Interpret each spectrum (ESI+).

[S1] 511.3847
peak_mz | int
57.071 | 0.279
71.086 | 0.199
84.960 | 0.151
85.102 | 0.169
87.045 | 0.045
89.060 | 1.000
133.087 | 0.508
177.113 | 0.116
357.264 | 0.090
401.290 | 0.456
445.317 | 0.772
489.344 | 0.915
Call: [M+H]+ of C26H54O9; a weak lead is CCCCCCCCCCOCCOCCOCCOCCOCCOCCOCCOCCO or something close to it.
Structure candidates for C26H54O9 [M+H]+, most likely first: CCCCCCCCCCOCCOCCOCCOCCOCCOCCOCCOCCO, p=0.58; other, p=0.42
Annotated peaks: 57.071 C4H9+; 71.086 C5H11+; 85.102 C6H13+; 87.045 C4H7O2+; 89.060 C4H9O2+; 133.087 C6H13O3+; 445.317 C24H45O7+ (C2H10O2 lost)

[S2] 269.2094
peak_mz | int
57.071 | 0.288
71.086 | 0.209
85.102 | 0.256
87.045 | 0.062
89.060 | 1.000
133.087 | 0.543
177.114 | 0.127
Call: Ion formula probably C16H29O3+. The call may need more than this one scan.
Annotated peaks: 57.071 C4H9+; 71.086 C5H11+; 85.102 C6H13+; 87.045 C4H7O2+

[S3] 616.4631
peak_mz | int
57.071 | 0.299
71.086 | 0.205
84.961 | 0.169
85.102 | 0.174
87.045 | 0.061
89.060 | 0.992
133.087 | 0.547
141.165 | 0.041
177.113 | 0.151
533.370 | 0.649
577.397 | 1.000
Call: C30H66NO11+; most likely C30H62O11 as [M+NH4]+. No structure assigned.
Structure candidates for C30H62O11 [M+NH4]+, most likely first: CCCCCCCCCCOCCOCCOCCOCCOCCOCCOCCOCCOCCOCCO, p=0.46; CCCCCCCCCCCCOOCCOCCOCCOCCOCCOCCOCCOCCOCCO, p=0.14; CCCCCCOCCOCCOCCOCCOCCOCCOCCOCCOCCOCCOCCCC, p=0.05; CCCCCCCCCCC(O)COCCOCCOCCOCCOCCOCCOCCOCCOCCO, p=0.04; CCCCCOCCOCCOCCOCCOCCOCCOCCOCCOCCOCCOCCCCC, p=0.04; other, p=0.27
Annotated peaks: 57.071 C4H9+; 71.086 C5H11+; 85.102 C6H13+; 87.045 C4H7O2+; 89.060 C4H9O2+; 133.087 C6H13O3+
